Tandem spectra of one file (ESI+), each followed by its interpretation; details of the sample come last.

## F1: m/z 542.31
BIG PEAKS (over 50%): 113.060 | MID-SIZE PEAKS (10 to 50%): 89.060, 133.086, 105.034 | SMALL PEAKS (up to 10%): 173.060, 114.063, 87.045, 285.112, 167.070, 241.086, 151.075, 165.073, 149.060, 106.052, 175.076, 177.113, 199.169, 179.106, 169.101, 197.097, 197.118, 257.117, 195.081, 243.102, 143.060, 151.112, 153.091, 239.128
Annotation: Small ions: 113.060 C6H9O2+, 89.060 C4H9O2+, 87.045 C4H7O2+. Often a marker: 89.060 (polyethylene glycol unit); isomers are possible. Formula: undetermined. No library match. It comes off at 16.6 min.

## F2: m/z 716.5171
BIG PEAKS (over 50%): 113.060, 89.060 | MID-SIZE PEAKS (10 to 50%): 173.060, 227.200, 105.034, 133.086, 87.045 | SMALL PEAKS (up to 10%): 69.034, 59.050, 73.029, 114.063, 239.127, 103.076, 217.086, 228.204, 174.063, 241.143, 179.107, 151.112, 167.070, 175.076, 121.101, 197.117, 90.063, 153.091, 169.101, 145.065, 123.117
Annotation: Small ions: 113.060 C6H9O2+, 103.076 C5H11O2+, 89.060 C4H9O2+, 87.045 C4H7O2+, 73.029 C3H5O2+, 69.034 C4H5O+, 59.050 C3H7O+. Often a marker: 89.060 (polyethylene glycol unit); isomers are possible. Formula: undetermined. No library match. It comes off at 16.5 min.

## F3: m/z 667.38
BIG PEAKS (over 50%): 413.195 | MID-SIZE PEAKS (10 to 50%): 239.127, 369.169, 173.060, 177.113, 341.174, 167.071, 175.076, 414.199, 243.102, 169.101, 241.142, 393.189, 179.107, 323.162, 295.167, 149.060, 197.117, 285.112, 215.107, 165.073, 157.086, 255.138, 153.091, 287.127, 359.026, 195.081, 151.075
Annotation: Small ions: 169.101 C13H13+. Formula: undetermined. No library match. It comes off at 16.4 min.

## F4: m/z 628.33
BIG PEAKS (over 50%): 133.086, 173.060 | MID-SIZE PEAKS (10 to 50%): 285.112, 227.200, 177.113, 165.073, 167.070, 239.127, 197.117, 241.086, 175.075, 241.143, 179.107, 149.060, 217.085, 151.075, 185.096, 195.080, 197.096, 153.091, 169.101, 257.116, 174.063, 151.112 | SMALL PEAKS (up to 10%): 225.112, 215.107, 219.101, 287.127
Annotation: Small ions: 169.101 C13H13+. Formula: undetermined. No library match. It comes off at 16.4 min.

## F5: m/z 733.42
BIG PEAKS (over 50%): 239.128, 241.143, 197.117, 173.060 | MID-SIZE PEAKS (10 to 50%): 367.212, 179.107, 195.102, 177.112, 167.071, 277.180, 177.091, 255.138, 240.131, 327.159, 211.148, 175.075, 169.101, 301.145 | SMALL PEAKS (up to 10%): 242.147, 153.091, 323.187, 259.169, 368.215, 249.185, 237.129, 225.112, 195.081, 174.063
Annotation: Small ions: 169.101 C13H13+. Formula: undetermined. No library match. It comes off at 16.5 min.

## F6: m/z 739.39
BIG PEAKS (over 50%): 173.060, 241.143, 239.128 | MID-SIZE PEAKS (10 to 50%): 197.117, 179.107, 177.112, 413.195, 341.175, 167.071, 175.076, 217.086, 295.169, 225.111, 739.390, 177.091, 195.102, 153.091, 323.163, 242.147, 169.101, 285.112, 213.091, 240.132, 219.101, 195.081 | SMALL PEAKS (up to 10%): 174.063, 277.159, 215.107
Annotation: Small ions: 169.101 C13H13+. Formula: undetermined. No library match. It comes off at 16.5 min.

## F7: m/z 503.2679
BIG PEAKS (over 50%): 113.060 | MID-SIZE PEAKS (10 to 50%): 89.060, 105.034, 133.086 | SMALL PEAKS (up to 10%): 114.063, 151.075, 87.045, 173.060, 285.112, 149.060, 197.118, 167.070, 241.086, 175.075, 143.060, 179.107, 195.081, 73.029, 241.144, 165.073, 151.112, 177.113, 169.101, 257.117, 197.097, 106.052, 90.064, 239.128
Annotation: Small ions: 113.060 C6H9O2+, 89.060 C4H9O2+. Often a marker: 89.060 (polyethylene glycol unit); isomers are possible. Formula: undetermined. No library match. It comes off at 16.5 min.

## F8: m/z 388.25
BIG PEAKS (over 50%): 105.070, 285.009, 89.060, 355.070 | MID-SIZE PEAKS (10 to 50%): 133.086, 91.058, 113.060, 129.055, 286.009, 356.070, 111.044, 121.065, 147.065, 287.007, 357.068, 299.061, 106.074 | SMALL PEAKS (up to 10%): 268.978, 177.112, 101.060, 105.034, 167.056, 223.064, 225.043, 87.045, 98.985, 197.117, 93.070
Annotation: Probably not a sample metabolite as such: magnesium adduct ion, MgC14H37N4O5Na+. (p = 0.85). It comes off at 16.5 min.

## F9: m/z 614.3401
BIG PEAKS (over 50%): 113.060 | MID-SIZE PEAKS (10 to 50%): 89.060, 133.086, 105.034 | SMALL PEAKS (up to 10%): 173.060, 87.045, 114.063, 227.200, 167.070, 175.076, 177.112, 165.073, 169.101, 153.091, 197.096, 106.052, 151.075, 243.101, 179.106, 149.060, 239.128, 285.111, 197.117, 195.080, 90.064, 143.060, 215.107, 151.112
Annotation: Small ions: 113.060 C6H9O2+, 89.060 C4H9O2+, 87.045 C4H7O2+. Often a marker: 89.060 (polyethylene glycol unit); isomers are possible. Formula: undetermined. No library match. It comes off at 16.5 min.

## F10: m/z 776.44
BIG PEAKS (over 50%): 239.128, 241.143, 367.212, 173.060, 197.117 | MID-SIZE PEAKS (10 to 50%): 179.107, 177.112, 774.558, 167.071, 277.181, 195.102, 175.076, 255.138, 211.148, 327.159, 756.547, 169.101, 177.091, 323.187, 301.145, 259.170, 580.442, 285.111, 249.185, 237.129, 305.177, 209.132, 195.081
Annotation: Small ions: 169.101 C13H13+. Formula: undetermined. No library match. It comes off at 16.6 min.

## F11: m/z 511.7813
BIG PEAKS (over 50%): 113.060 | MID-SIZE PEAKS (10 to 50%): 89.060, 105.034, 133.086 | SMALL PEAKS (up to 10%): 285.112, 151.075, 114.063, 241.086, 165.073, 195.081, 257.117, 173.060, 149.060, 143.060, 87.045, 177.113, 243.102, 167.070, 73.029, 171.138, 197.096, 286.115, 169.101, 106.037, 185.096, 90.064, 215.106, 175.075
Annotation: Small ions: 113.060 C6H9O2+, 89.060 C4H9O2+. Often a marker: 89.060 (polyethylene glycol unit); isomers are possible. Formula: undetermined. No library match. It comes off at 16.6 min.

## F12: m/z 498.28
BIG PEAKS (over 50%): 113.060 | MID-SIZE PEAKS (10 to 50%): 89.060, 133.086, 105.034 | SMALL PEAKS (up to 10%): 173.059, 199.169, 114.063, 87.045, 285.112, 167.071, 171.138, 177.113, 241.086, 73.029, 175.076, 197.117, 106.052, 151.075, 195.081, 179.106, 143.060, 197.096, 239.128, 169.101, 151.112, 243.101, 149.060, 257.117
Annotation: Small ions: 113.060 C6H9O2+, 89.060 C4H9O2+, 87.045 C4H7O2+. Often a marker: 89.060 (polyethylene glycol unit); isomers are possible. Formula: undetermined. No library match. It comes off at 16.5 min.

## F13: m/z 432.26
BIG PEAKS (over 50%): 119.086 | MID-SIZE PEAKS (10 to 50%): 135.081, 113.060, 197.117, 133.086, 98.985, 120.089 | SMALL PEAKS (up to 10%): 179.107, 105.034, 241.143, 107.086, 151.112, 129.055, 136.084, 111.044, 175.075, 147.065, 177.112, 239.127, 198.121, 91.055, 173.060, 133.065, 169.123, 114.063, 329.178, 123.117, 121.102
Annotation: Small ions: 119.086 C9H11+, 113.060 C6H9O2+, 107.086 C8H11+. Formula: undetermined. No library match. It comes off at 16.5 min.

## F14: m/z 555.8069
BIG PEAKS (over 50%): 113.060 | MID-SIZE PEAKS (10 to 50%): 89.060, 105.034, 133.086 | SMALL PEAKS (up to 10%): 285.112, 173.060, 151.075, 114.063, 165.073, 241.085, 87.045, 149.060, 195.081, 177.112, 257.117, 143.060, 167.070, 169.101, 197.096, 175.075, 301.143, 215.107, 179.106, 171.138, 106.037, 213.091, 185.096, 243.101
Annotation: Small ions: 113.060 C6H9O2+, 89.060 C4H9O2+. Often a marker: 89.060 (polyethylene glycol unit); isomers are possible. Formula: undetermined. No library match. It comes off at 16.5 min.

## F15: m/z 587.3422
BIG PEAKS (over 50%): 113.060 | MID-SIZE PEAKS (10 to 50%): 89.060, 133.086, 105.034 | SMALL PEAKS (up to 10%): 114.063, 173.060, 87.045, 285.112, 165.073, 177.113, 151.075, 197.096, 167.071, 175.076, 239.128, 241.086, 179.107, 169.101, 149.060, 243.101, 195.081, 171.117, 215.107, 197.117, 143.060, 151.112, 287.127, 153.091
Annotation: Small ions: 113.060 C6H9O2+, 89.060 C4H9O2+, 87.045 C4H7O2+. Often a marker: 89.060 (polyethylene glycol unit); isomers are possible. Formula: undetermined. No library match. It comes off at 16.6 min.

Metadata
Organism: Theonella swinhoei
Instrument: Q Exactive
Preparation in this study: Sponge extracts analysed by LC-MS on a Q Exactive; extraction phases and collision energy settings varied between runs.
Title: Theonella swinhoei (white chemotype)
MassIVE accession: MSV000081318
